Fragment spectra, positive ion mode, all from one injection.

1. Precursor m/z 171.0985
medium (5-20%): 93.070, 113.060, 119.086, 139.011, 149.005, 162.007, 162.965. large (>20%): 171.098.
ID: Best ion formula, uncertain: C7H16NaO3+. A better scan would help confirm this. RT 1.8 min.

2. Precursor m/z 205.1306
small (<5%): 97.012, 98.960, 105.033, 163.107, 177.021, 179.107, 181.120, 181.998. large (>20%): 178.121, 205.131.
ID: The ion is C10H18N2NaO+. A better scan would help confirm this. RT 2.8 min.

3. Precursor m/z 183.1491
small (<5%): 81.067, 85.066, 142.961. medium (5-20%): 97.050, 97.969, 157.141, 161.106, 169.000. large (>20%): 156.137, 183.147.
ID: C10H19N2O+; most likely C10H18N2O as [M+H]+. No structure assigned. A better scan would help confirm this. (p = 0.89). RT 2.8 min.
Fragment ions: 156.137: C9H18NO+ (HCN lost); 183.147: precursor

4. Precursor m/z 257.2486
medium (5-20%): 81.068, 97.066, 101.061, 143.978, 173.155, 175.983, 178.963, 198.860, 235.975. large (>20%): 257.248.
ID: The ion is C16H33O2+. A better scan would help confirm this. RT 6.8 min.

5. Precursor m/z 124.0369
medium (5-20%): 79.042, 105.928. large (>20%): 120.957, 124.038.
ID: Reads as inorganic or metal-containing ion. A better scan would help confirm this. (p = 0.54). RT 7.0 min.

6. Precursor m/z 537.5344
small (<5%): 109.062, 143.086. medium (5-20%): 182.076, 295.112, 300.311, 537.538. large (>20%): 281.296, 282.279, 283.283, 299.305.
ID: Tentatively N-[2-(hexadecanoylamino)ethyl]hexadecanamide, CCCCCCCCCCCCCCCC(=O)NCCNC(=O)CCCCCCCCCCCCCCC or a related isomer (C34H68N2O2, [M+H]+). Class: Fatty Acyls. A better scan would help confirm this. (p = 0.63). RT 7.4 min.
Fragment ions: 143.086: C11H11+; 282.279: C18H36NO+; 299.305: C18H39N2O+; 537.538: precursor
Ranked candidates for C34H68N2O2 [M+H]+: N-[2-(hexadecanoylamino)ethyl]hexadecanamide, CCCCCCCCCCCCCCCC(=O)NCCNC(=O)CCCCCCCCCCCCCCC (0.63); none of these (0.37)

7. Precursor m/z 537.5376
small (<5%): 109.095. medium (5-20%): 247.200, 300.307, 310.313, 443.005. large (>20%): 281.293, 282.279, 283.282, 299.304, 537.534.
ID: Tentatively N-[2-(hexadecanoylamino)ethyl]hexadecanamide, CCCCCCCCCCCCCCCC(=O)NCCNC(=O)CCCCCCCCCCCCCCC or a related isomer (C34H68N2O2, [M+H]+). Class: Fatty Acyls. A better scan would help confirm this. (p = 0.61). RT 7.5 min.
Fragment ions: 281.293: C18H37N2+; 282.279: C18H36NO+; 299.304: C18H39N2O+; 537.534: precursor
Ranked candidates for C34H68N2O2 [M+H]+: N-[2-(hexadecanoylamino)ethyl]hexadecanamide, CCCCCCCCCCCCCCCC(=O)NCCNC(=O)CCCCCCCCCCCCCCC (0.61); none of these (0.39)

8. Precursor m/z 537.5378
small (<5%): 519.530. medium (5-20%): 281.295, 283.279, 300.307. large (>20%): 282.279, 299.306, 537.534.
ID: Tentatively N-[2-(hexadecanoylamino)ethyl]hexadecanamide, CCCCCCCCCCCCCCCC(=O)NCCNC(=O)CCCCCCCCCCCCCCC or a related isomer (C34H68N2O2, [M+H]+). Class: Fatty Acyls. A better scan would help confirm this. (p = 0.60). RT 7.5 min.
Fragment ions: 281.295: C18H37N2+; 282.279: C18H36NO+; 299.306: C18H39N2O+; 537.534: precursor
Ranked candidates for C34H68N2O2 [M+H]+: N-[2-(hexadecanoylamino)ethyl]hexadecanamide, CCCCCCCCCCCCCCCC(=O)NCCNC(=O)CCCCCCCCCCCCCCC (0.60); none of these (0.40)

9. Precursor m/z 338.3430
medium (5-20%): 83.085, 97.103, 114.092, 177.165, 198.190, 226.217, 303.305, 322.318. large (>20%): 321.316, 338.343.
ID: Best ion formula, uncertain: C22H44NO+. RT 7.8 min.

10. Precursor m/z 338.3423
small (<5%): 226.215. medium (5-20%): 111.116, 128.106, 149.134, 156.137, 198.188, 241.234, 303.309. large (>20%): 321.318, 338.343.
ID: The ion is C22H44NO+. RT 7.8 min.

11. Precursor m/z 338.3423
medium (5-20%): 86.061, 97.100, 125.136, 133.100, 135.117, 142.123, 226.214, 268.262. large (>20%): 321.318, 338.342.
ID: Best ion formula, uncertain: C22H44NO+. RT 7.8 min.

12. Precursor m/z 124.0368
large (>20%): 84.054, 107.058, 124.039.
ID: Best ion formula, uncertain: C4H7NNaO2+. A better scan would help confirm this. RT 7.9 min.

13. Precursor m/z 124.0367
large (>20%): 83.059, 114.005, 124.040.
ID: Best ion formula, uncertain: C4H7NNaO2+. A better scan would help confirm this. RT 7.9 min.

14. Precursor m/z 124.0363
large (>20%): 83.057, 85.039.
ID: Best ion formula, uncertain: C4H7NNaO2+. A better scan would help confirm this. RT 8.0 min.

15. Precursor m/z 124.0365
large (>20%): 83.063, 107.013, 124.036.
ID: Best ion formula, uncertain: C4H7NNaO2+. A better scan would help confirm this. RT 8.0 min.

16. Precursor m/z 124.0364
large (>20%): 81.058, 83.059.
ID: Best ion formula, uncertain: C4H7NNaO2+. A better scan would help confirm this. RT 8.1 min.

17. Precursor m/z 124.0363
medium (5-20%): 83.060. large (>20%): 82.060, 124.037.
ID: Best ion formula, uncertain: C4H7NNaO2+. A better scan would help confirm this. RT 8.1 min.

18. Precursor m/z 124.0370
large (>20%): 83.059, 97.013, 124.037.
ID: Best ion formula, uncertain: C4H7NNaO2+. A better scan would help confirm this. (p = 0.63). RT 8.1 min.

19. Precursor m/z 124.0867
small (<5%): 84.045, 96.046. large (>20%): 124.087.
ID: Best ion formula, uncertain: C6H10N3+. A better scan would help confirm this. RT 8.3 min.

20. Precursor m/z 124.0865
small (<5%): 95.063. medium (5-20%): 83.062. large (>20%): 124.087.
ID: The ion is C6H10N3+. A better scan would help confirm this. RT 8.4 min.

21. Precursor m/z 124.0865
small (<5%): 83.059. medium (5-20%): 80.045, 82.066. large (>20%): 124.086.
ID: The ion is C6H10N3+. A better scan would help confirm this. RT 8.4 min.

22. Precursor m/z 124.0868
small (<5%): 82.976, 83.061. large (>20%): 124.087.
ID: The ion is C6H10N3+. A better scan would help confirm this. RT 8.4 min.

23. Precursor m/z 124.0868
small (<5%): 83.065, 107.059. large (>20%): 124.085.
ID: Best ion formula, uncertain: C6H10N3+. A better scan would help confirm this. RT 8.4 min.

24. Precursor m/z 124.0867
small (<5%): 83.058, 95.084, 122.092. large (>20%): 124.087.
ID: Best ion formula, uncertain: C6H10N3+. RT 8.5 min.

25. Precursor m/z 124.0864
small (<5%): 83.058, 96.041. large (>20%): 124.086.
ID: Best ion formula, uncertain: C6H10N3+. A better scan would help confirm this. RT 8.6 min.

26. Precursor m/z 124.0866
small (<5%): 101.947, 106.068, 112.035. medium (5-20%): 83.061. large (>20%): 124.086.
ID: The ion is C6H10N3+. A better scan would help confirm this. RT 8.6 min.

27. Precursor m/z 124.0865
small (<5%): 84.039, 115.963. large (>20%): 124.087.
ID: The ion is C6H10N3+. A better scan would help confirm this. RT 8.6 min.

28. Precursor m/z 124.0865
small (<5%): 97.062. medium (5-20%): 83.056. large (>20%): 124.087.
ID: Best ion formula, uncertain: C6H10N3+. A better scan would help confirm this. RT 8.8 min.

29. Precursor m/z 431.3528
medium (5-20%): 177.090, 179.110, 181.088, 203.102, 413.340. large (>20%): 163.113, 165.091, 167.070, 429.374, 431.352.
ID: Best ion formula, uncertain: C28H47O3+. (p = 0.80). RT 8.8 min.
Fragment ions: 165.091: C10H13O2+; 167.070: C9H11O3+; 177.090: C11H13O2+; 413.340: C28H45O2+ (H2O lost); 431.352: precursor

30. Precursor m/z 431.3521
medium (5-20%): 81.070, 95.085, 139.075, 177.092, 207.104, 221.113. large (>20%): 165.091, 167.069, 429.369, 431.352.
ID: Best ion formula, uncertain: C28H47O3+. (p = 0.80). RT 8.8 min.
Fragment ions: 81.070: C6H9+; 95.085: C7H11+; 139.075: C8H11O2+; 165.091: C10H13O2+; 167.069: C9H11O3+; 431.352: precursor

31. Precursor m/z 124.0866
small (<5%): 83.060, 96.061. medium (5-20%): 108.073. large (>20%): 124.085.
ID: The ion is C6H10N3+. RT 8.8 min.

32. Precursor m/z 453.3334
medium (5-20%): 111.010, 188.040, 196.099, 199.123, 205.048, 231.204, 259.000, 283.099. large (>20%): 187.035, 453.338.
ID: Best ion formula, uncertain: C30H45O3+. A better scan would help confirm this. Some main peaks are unassigned, so the spectrum may be mixed. RT 8.8 min.

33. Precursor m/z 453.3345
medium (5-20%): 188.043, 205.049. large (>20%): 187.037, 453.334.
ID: Best ion formula, uncertain: C30H45O3+. A better scan would help confirm this. RT 8.8 min.

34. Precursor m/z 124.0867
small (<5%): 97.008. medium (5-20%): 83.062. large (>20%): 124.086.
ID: Best ion formula, uncertain: C6H10N3+. A better scan would help confirm this. RT 8.8 min.

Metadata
MS platform: maXis
Method: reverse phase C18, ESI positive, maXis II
Run type: blank
Title: twin study
